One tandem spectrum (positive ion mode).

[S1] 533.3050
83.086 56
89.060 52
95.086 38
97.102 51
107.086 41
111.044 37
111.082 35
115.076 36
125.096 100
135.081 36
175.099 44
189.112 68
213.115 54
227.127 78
By mass alone: 125.096 C8H13O+, 115.076 C6H11O2+, 111.044 C6H7O2+, 107.086 C8H11+, 97.102 C7H13+, 95.086 C7H11+, 89.060 C4H9O2+, 83.086 C6H11+. Often a marker: 89.060 (polyethylene glycol unit); isomers are possible. No formula scored well. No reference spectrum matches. Elutes at 258 s.

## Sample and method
Source: Homo sapiens
Instrument: Q Exactive
Preparation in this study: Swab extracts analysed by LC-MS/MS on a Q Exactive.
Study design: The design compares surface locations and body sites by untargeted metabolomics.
Material: skin swab
Area: right
Project: MS Human habitat Group 3
Repository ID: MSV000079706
